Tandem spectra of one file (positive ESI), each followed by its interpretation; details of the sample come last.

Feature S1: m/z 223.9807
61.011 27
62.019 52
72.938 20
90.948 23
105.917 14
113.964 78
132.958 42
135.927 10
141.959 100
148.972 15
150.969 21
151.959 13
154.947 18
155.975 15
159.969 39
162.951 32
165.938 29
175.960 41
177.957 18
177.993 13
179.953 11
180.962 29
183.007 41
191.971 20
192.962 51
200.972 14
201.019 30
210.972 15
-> Reads as inorganic or metal-containing ion. Retention time: 0.7 min.

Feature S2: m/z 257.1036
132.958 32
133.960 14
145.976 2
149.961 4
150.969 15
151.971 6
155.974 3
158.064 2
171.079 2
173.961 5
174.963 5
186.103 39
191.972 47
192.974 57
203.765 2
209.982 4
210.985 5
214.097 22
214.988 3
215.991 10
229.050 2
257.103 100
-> Precursor loses HNCO to 214.097. Fragment formulas: 214.097 C12H12N3O+, 186.103 C11H12N3+. Ion formula C13H13N4O2+; adduct and structure open. Much of the strong signal is not assigned to this ion. Retention time: 5.2 min.

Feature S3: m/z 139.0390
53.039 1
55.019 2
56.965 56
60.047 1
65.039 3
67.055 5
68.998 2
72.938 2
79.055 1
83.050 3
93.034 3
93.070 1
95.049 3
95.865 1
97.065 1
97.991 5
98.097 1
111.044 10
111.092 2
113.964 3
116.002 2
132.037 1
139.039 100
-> Precursor loses CO to 111.044. Likely formula C7H6O3 ([M+H]+, ion C7H7O3+). Retention time: 3.7 min.

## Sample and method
Organism: Eggerthella sp
Acquired on: Q Exactive
Method: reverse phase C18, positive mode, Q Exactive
Time: 120 h
Setting: anaerobic
Material: bacterial culture
Extract: methanol-water 1:1
Medium: PBS 1x enriched with chemical compounds
Study: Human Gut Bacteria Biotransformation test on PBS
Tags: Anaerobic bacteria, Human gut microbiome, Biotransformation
